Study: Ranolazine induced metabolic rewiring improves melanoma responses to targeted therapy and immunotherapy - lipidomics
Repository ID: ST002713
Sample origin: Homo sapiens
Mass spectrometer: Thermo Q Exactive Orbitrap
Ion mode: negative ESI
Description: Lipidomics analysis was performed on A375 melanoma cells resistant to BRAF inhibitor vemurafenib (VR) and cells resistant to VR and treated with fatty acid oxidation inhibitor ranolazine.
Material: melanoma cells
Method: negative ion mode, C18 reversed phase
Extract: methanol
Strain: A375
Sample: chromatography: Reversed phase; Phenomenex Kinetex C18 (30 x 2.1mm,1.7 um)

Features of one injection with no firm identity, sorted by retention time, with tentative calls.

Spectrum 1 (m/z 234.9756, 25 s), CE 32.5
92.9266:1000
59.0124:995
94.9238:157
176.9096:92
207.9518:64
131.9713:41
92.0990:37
Reads as inorganic or metal-containing ion. The spectrum may be mixed.

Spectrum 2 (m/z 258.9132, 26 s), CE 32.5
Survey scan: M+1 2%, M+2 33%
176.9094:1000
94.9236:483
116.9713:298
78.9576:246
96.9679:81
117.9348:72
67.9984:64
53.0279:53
Reads as inorganic or metal-containing ion.

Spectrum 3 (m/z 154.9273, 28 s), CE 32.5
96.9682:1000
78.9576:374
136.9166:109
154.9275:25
Reads as inorganic or metal-containing ion.

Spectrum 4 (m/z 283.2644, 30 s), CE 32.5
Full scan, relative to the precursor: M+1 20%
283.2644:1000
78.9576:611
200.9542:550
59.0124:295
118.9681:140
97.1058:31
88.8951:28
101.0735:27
Ion C18H35O2-, likely [M-H]- of C18H36O2; structure open. Some main peaks are unassigned, so the spectrum may be mixed.

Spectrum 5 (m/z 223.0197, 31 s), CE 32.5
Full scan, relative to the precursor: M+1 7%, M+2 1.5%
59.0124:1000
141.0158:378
Likely salt cluster ion: C6H9O6Na2-.

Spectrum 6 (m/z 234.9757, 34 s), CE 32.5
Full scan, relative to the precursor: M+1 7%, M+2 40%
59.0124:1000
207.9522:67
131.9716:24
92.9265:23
Reads as inorganic or metal-containing ion. A better scan would help confirm this.

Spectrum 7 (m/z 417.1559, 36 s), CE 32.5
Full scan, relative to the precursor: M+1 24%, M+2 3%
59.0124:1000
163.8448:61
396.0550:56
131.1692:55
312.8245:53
Ion C22H25O8-, likely [M-H]- of C22H26O8; structure open.

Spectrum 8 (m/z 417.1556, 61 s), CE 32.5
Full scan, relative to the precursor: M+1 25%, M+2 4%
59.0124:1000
Ion formula probably C22H25O8-. A better scan would help confirm this.

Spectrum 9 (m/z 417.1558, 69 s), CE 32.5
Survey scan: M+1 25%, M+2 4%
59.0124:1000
Ion C22H25O8-, likely [M-H]- of C22H26O8; structure open.

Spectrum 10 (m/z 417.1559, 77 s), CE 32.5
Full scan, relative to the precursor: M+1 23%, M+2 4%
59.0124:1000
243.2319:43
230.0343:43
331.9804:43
Ion C22H25O8-, likely [M-H]- of C22H26O8; structure open.

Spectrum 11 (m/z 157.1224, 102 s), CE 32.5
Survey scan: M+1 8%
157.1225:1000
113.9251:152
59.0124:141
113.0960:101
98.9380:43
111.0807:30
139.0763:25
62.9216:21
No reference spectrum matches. Formula: undetermined. Losses from the precursor: C2H6O to 111.0807.

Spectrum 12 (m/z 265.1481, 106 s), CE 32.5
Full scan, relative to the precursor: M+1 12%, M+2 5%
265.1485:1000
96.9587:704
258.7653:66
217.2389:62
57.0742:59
Ion formula probably C12H25O4S-.

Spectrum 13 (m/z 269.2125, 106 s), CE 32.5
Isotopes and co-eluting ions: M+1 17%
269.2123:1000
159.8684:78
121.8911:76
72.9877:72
Ion formula probably C16H29O3-.

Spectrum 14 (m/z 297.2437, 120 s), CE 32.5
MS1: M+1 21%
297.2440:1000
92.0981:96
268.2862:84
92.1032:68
Ion formula probably C18H33O3-.

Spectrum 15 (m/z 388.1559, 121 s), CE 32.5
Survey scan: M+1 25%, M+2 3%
164.0345:1000 (C8H6NO3-)
388.1563:778 (C24H22NO4- precursor)
228.0673:141 (C13H10NO3-)
121.0555:88
151.0260:81
124.8340:74
Ion formula probably C24H22NO4-. A better scan would help confirm this.
